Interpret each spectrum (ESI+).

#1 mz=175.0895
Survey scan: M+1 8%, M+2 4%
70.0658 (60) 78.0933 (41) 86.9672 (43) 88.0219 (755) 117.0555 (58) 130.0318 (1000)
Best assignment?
Best ion formula, uncertain: C7H15N2OS+. tR 17.9 min. Collision energy 35.
Fragment ions: 70.0658 C4H8N+ loss of C3H7NOS | 88.0219 C3H6NS+ loss of C4H9NO | 130.0318 C5H8NOS+ loss of C2H7N
Possible structures for C7H14N2OS [M+H]+ (probability): N,N-dimethylmorpholine-4-carbothioamide, CN(C)C(=S)N1CCOCC1, p=22% | other, p=78%

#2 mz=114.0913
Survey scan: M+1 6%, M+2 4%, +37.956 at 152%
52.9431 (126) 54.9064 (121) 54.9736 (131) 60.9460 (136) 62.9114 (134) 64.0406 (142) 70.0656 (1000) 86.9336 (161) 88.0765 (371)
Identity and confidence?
Ion C6H12NO+, likely [M+H]+ of C6H11NO; structure open. This scan alone may not settle the call. tR 18.0 min. Collision energy 35.
Fragment ions: 70.0656 C4H8N+ loss of C2H4O | 88.0765 C4H10NO+ loss of C2H2
Possible structures (probability): 2,4,5-trimethyl-2,5-dihydro-1,3-oxazole, CC1=NC(C)OC1C as [M+H]+, p=7% | 4-(2-Hydroxyethyl)morpholine, OCCN1CCOCC1 as [M+H-H2O]+, p=3% | other, p=90%

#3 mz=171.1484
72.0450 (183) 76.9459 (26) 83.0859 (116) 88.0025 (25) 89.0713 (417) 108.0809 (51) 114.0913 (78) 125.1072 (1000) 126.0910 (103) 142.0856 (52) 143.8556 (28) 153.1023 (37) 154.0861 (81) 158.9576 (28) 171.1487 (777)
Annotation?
Ion C9H19N2O+, likely [M+H]+ of C9H18N2O; structure open. The spectrum may be mixed. tR 18.0 min. Collision energy 35.
Fragment ions: 72.0450 C3H6NO+ loss of C6H13N | 83.0859 C6H11+ loss of C3H8N2O | 89.0713 C3H9N2O+ loss of C6H10 | 108.0809 C7H10N+ loss of C2H9NO | 114.0913 C6H12NO+ loss of C3H7N | 125.1072 C7H13N2+ loss of C2H6O | 126.0910 C7H12NO+ loss of C2H7N | 171.1487 C9H19N2O+ (precursor)

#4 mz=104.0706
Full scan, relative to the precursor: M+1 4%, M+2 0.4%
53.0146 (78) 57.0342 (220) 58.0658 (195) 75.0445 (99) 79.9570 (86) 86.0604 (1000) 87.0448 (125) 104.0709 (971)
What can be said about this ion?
[M+H]+ of C4H9NO2; best candidate, uncertain: 3-aminoisobutanoic acid, CC(CN)C(=O)O. tR 18.1 min. Collision energy 35.
Fragment ions: 57.0342 C3H5O+ loss of CH5NO | 58.0658 C3H8N+ loss of CH2O2 | 75.0445 C3H7O2+ loss of CH3N | 86.0604 C4H8NO+ loss of H2O | 87.0448 C4H7O2+ loss of NH3 | 104.0709 C4H10NO2+ (precursor)
Possible structures for C4H9NO2 [M+H]+ (probability): 3-aminoisobutanoic acid, CC(CN)C(=O)O, p=61% | other, p=39%

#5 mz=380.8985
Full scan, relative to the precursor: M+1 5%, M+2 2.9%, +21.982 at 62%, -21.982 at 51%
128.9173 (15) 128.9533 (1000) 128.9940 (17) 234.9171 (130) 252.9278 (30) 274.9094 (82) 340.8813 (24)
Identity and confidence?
Likely inorganic or metal-containing ion. tR 18.1 min. Collision energy 35.

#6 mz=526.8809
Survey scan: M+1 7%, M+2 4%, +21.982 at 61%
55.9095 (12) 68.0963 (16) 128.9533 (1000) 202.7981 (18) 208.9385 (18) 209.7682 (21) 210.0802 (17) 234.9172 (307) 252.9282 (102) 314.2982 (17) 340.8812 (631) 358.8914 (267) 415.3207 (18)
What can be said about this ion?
Likely inorganic or metal-containing ion. tR 18.1 min. Collision energy 35.

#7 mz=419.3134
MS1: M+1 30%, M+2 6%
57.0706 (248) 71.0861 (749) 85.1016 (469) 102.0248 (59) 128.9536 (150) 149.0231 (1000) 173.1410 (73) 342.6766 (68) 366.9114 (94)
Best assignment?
Ion C26H43O4+, likely [M+H]+ of C26H42O4; structure open. tR 18.1 min. Collision energy 35.
Fragment ions: 57.0706 C4H9+ | 71.0861 C5H11+ | 85.1016 C6H13+ | 149.0231 C8H5O3+
Possible structures for C26H42O4 [M+H]+ (probability): Diisononyl phthalate, CC(C)CCCCCCOC(=O)c1ccccc1C(=O)OCCCCCCC(C)C, p=30% | Bis(3,5,5-trimethylhexyl) phthalate, CC(CCOC(=O)c1ccccc1C(=O)OCCC(C)CC(C)(C)C)CC(C)(C)C, p=5% | bis(2,4-dimethylheptyl) benzene-1,2-dicarboxylate, CCCC(C)CC(C)COC(=O)c1ccccc1C(=O)OCC(C)CC(C)CCC, p=3% | other, p=62%

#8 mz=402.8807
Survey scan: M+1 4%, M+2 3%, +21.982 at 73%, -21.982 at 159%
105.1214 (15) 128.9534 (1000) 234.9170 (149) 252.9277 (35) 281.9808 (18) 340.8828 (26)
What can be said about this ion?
Likely inorganic or metal-containing ion. tR 18.2 min. Collision energy 35.

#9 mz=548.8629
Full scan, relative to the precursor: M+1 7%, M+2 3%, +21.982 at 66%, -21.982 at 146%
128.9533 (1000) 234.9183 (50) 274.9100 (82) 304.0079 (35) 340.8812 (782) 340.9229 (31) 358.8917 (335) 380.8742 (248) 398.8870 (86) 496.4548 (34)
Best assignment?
Likely inorganic or metal-containing ion. tR 18.2 min. Collision energy 35.

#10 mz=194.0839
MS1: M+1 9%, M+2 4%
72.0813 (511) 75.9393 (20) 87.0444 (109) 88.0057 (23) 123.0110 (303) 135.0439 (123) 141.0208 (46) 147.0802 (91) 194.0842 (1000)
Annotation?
Best ion formula, uncertain: C7H16NO3S+. tR 18.3 min. Collision energy 35.
Fragment ions: 72.0813 C4H10N+ loss of C3H6O3S | 87.0444 C4H7O2+ loss of C3H9NOS | 123.0110 C3H7O3S+ loss of C4H9N | 194.0842 C7H16NO3S+ (precursor)

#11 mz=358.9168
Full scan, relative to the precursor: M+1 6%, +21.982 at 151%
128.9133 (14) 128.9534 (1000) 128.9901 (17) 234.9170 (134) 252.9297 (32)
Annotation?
Likely inorganic or metal-containing ion. tR 18.3 min. Collision energy 35.

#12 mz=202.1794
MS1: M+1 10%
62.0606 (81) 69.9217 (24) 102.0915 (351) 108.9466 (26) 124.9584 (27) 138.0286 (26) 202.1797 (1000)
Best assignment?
[M+H]+ of C11H23NO2, probably 4-Hydroxy-1-(2-hydroxyethyl)-2,2,6,6-tetramethylpiperidine, CC1(C)CC(O)CC(C)(C)N1CCO. tR 18.3 min. Collision energy 35.
Fragment ions: 62.0606 C2H8NO+ loss of C9H16O | 102.0915 C5H12NO+ loss of C6H12O | 202.1797 C11H24NO2+ (precursor)
Possible structures for C11H23NO2 [M+H]+ (probability): 4-Hydroxy-1-(2-hydroxyethyl)-2,2,6,6-tetramethylpiperidine, CC1(C)CC(O)CC(C)(C)N1CCO, p=71% | 1-(methoxymethyl)-2,2,6,6-tetramethylpiperidin-4-ol, COCN1C(C)(C)CC(O)CC1(C)C, p=3% | other, p=26%

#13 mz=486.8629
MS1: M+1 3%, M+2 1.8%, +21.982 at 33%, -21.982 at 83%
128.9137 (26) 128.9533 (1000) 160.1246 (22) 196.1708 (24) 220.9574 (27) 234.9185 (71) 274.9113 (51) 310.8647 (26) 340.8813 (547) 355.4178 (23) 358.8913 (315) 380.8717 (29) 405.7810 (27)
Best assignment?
Likely inorganic or metal-containing ion. tR 18.3 min. Collision energy 35.

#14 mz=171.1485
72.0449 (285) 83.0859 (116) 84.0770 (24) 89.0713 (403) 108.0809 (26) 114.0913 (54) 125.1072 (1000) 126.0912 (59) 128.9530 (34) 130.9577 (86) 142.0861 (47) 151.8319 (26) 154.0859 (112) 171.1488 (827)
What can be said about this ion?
Ion C9H19N2O+, likely [M+H]+ of C9H18N2O; structure open. The spectrum may be mixed. tR 18.4 min. Collision energy 35.
Fragment ions: 72.0449 C3H6NO+ loss of C6H13N | 83.0859 C6H11+ loss of C3H8N2O | 89.0713 C3H9N2O+ loss of C6H10 | 114.0913 C6H12NO+ loss of C3H7N | 125.1072 C7H13N2+ loss of C2H6O | 126.0912 C7H12NO+ loss of C2H7N | 171.1488 C9H19N2O+ (precursor)

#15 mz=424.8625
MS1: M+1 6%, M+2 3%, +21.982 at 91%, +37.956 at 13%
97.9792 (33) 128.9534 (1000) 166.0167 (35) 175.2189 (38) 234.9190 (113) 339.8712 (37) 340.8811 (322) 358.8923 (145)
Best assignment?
Likely inorganic or metal-containing ion. tR 18.4 min. Collision energy 35.

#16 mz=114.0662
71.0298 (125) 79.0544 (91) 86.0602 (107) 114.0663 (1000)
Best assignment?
Composition C4H8N3O+; not identified further. This scan alone may not settle the call. The spectrum may be mixed. tR 18.5 min. Collision energy 35.

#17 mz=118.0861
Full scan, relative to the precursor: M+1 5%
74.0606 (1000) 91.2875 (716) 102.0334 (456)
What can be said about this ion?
Composition C5H12NO2+; not identified further. This scan alone may not settle the call. Some main peaks are unassigned, so the spectrum may be mixed. tR 18.5 min. Collision energy 35.

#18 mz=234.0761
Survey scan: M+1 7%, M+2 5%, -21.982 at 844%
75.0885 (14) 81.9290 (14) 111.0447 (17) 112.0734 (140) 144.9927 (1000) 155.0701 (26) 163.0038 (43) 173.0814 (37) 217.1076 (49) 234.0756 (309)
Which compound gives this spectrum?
[M+Na]+ of C7H17NO4S; best candidate, uncertain: C[N+](C)(CCO)CCCS(=O)(=O)[O-]. tR 18.5 min. Collision energy 35.
Fragment ions: 112.0734 C4H11NNaO+ loss of C3H6O3S | 144.9927 C3H6NaO3S+ loss of C4H11NO | 163.0038 C3H8NaO4S+ loss of C4H9N | 234.0756 C7H17NNaO4S+ (precursor)
Possible structures for C7H17NO4S [M+Na]+ (probability): C[N+](C)(CCO)CCCS(=O)(=O)[O-], p=59% | other, p=41%

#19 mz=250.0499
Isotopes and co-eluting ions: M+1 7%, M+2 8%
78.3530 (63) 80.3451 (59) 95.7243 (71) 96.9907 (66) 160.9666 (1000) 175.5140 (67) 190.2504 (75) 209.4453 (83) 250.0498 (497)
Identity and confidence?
Composition C7H17KNO4S+; not identified further. Another ion of the same compound would help confirm this. tR 18.6 min. Collision energy 35.
Fragment ions: 160.9666 C3H6KO3S+ loss of C4H11NO | 250.0498 C7H17KNO4S+ (precursor)

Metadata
Organism or sample type: Mus musculus
Instrument: Thermo Q Exactive Orbitrap
Study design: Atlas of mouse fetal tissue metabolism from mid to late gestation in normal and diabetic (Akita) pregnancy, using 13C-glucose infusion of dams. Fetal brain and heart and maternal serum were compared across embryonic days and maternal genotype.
Material: fetal brain
Health: normal pregnancy (euglycemic)
Genotype: wild type dam
Treatment: 13C-glucose infusion of dam for 3 hours
Time: embryonic day 15
Study: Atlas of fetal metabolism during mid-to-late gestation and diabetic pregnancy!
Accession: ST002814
